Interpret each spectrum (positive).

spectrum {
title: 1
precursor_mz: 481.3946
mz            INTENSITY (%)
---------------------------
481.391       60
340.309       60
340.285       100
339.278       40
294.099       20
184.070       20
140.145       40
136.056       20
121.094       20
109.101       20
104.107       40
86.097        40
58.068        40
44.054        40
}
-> Small ions: 140.145 C9H18N+, 104.107 C5H14NO+, 86.097 C5H12N+. Often a marker: 104.107 (choline); isomers are possible. No confident formula. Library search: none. The spectrum may be mixed. It comes off at 186 s.

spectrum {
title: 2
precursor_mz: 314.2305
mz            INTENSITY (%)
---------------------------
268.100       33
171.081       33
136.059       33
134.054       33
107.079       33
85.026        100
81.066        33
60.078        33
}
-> Tentative composition C17H32NO4+. This scan alone may not settle the call. Much of the strong signal is not assigned to this ion. The spectrum may be mixed. It comes off at 187 s.

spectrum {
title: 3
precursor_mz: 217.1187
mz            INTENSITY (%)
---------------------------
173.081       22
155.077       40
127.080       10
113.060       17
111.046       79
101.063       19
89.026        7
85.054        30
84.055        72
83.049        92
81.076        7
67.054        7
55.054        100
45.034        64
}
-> Small ions: 55.054 C4H7+, 45.034 C2H5O+. No confident formula. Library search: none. It comes off at 187 s.

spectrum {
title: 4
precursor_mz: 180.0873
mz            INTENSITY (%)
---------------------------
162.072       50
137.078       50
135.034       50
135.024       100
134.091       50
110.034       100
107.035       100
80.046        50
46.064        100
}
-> Tentative composition C7H10N5O+. The call may need more than this one scan. It comes off at 188 s.

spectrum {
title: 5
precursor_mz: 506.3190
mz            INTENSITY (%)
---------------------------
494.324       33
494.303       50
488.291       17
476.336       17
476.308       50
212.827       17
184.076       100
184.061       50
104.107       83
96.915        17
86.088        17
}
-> Tentative composition C25H49NO7P+. This scan alone may not settle the call. The spectrum may be mixed. It comes off at 188 s.
Assigned peaks: 184.076 C12H10NO+; 184.061 C8H10NO4+; 104.107 C5H14NO+

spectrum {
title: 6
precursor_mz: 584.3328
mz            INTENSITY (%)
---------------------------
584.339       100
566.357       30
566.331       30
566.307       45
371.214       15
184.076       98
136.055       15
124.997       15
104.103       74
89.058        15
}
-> Tentative composition C30H51NO8P+. This scan alone may not settle the call. It comes off at 188 s.

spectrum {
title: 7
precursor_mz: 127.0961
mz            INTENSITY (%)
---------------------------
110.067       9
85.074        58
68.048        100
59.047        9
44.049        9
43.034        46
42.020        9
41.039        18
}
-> Small ions: 85.074 C4H9N2+, 44.049 C2H6N+. No confident formula. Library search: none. It comes off at 189 s.

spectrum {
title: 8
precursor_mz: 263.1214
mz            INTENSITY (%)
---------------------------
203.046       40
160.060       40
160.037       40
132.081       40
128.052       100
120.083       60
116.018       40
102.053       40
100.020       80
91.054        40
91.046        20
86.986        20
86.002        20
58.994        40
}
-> Small ions: 132.081 C9H10N+. Tentative formulas, best first: C14H19N2OS+ (score 0.30, explains 56%). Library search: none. The spectrum may be mixed. It comes off at 189 s.

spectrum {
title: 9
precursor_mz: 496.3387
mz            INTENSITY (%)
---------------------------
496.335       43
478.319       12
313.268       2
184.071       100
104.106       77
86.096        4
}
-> Composition C24H51NO7P+; not identified further. Possibly formed in the source. It comes off at 189 s.

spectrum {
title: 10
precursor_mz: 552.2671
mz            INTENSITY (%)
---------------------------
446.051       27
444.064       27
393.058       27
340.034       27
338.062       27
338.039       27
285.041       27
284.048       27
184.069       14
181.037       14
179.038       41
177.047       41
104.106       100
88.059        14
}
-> Small ions: 104.106 C5H14NO+. Often a marker: 104.106 (choline); isomers are possible. No confident formula. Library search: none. The spectrum may be mixed. It comes off at 190 s.

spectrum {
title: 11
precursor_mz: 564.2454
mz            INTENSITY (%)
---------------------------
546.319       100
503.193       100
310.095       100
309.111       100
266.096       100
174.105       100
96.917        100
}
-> Tentative composition C27H44KNO7P+. Another ion of the same compound would help confirm this. The spectrum may be mixed. It comes off at 190 s.
Assigned peaks: 503.193 C25H37KO6P+ loss of C2H7NO; 310.095 C13H22KNO3P+

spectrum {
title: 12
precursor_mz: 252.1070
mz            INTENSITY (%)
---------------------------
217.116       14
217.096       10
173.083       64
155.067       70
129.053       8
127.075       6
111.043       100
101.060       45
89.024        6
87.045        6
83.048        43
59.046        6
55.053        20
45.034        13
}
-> Small ions: 87.045 C4H7O2+, 55.053 C4H7+, 45.034 C2H5O+. No confident formula. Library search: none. The spectrum may be mixed. It comes off at 191 s.

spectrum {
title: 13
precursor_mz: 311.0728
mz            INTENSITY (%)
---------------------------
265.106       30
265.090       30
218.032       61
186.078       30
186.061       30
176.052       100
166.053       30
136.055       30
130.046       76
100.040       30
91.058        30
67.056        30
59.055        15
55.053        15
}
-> Small ions: 100.040 C4H6NO2+, 55.053 C4H7+. No confident formula. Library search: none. It comes off at 191 s.

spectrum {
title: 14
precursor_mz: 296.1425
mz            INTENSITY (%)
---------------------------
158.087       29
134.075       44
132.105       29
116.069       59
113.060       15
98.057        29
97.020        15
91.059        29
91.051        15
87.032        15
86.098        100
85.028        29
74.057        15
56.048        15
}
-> Small ions: 116.069 C5H10NO2+, 86.098 C5H12N+, 56.048 C3H6N+. Often a marker: 86.098 (leucine or isoleucine immonium); isomers are possible. Tentative formulas, best first: C14H22N3O2S+ (score 0.13, explains 64%). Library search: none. It comes off at 193 s.

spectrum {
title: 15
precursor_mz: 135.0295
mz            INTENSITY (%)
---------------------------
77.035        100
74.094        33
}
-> Tentative composition C5H3N4O+. Another ion of the same compound would help confirm this. Much of the strong signal is not assigned to this ion. The spectrum may be mixed. It comes off at 194 s.

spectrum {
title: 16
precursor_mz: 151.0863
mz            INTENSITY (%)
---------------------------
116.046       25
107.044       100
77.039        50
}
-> Tentative composition C8H11N2O+. Much of the strong signal is not assigned to this ion. It comes off at 195 s.

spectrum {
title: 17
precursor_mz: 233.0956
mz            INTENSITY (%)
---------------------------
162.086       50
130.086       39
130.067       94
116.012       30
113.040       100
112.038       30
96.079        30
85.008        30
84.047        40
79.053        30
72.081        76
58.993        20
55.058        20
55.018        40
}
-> Ion C9H17N2O3S+, likely [M+H]+ of C9H16N2O3S; structure open. It comes off at 195 s.
Assigned peaks: 130.086 C6H12NO2+; 130.067 C6H12NS+; 112.038 C5H6NO2+; 79.053 C6H7+; 72.081 C4H10N+; 58.993 C2H3S+; 55.018 C3H3O+
Candidates for C9H16N2O3S [M+H]+, with the chance of each: CCCC1NC(C(=O)NCC(=O)O)CS1 (in silico): 0.11; CC(C)C1NC(C(=O)NCC(=O)O)CS1 (in silico): 0.04; other: 0.85

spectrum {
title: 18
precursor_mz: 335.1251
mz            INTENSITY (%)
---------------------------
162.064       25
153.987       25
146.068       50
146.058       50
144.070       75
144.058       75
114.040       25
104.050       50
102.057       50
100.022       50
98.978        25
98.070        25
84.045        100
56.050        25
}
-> Small ions: 104.050 C7H6N+, 84.045 C4H6NO+, 56.050 C3H6N+. Often a marker: 84.045 (glutamate or glutamine fragment); isomers are possible. No confident formula. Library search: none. It comes off at 197 s.

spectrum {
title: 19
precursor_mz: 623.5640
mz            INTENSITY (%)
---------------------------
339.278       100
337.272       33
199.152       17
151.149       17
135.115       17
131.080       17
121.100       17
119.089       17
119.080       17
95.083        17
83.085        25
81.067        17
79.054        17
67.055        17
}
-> Small ions: 151.149 C11H19+, 131.080 C5H11N2O2+, 119.080 C4H11N2O2+, 83.085 C6H11+, 79.054 C6H7+, 67.055 C5H7+. No confident formula. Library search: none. The spectrum may be mixed. It comes off at 197 s.

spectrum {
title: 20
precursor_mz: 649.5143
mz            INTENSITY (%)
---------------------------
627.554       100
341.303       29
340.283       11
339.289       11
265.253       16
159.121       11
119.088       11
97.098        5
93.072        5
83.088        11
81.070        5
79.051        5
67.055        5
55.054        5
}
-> Small ions: 81.070 C6H9+, 67.055 C5H7+, 55.054 C4H7+. No confident formula. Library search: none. It comes off at 198 s.

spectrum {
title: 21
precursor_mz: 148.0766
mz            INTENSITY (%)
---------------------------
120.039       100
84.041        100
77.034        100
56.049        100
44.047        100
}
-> Tentative composition C9H10NO+. Another ion of the same compound would help confirm this. Much of the strong signal is not assigned to this ion. The spectrum may be mixed. It comes off at 208 s.

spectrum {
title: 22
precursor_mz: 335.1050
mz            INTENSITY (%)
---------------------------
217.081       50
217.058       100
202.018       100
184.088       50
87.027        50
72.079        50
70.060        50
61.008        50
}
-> Tentative composition C16H19N2O4S+. Another ion of the same compound would help confirm this. It comes off at 208 s.
Assigned peaks: 217.081 C12H13N2S+; 202.018 C7H8NO4S+; 87.027 C4H7S+

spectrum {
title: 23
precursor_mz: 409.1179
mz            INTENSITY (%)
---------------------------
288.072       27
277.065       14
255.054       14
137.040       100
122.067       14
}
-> Tentative formulas, best first: C17H21N4O6S+ (score 0.12, explains 100%). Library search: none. It comes off at 209 s.

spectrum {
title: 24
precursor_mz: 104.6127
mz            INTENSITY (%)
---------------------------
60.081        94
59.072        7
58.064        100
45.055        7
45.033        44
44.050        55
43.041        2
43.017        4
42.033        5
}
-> No confident formula. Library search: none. It comes off at 210 s.

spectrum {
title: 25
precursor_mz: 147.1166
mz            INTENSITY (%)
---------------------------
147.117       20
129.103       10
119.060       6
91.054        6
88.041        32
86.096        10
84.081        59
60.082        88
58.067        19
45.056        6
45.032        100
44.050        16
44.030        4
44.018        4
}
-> No confident formula. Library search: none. It comes off at 212 s.

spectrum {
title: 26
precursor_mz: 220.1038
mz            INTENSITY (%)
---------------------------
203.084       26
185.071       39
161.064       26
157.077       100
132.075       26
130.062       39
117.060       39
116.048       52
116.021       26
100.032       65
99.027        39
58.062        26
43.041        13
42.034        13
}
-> No confident formula. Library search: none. The spectrum may be mixed. It comes off at 216 s.

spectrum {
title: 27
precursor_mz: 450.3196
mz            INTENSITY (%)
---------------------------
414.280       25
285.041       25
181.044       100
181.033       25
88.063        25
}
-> Tentative composition C26H44NO5+. Another ion of the same compound would help confirm this. Much of the strong signal is not assigned to this ion. The spectrum may be mixed. It comes off at 216 s.

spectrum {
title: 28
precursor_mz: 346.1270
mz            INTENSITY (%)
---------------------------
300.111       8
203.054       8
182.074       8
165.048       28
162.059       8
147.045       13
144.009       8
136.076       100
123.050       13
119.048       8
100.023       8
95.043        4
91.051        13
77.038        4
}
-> Ion C18H20NO6+, likely [M+H]+ of C18H19NO6; structure open. This scan alone may not settle the call. It comes off at 218 s.
Assigned peaks: 203.054 C8H11O6+; 147.045 C9H7O2+; 136.076 C8H10NO+; 119.048 C8H7O+; 77.038 C6H5+

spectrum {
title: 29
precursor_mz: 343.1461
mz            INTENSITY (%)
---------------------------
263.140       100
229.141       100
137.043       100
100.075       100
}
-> Tentative composition C13H24N2NaO7+. Another ion of the same compound would help confirm this. The spectrum may be mixed. It comes off at 218 s.
Assigned peaks: 229.141 C10H22NaO4+; 137.043 C4H9O5+; 100.075 C5H10NO+

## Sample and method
Organism: Homo sapiens
MS platform: ABI Sciex 6600 TripleTOF
Study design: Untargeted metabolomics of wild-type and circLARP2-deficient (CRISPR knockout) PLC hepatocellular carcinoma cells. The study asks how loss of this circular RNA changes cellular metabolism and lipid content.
Material: Cultured cells
Genotype: circLARP2 knockout
Strain: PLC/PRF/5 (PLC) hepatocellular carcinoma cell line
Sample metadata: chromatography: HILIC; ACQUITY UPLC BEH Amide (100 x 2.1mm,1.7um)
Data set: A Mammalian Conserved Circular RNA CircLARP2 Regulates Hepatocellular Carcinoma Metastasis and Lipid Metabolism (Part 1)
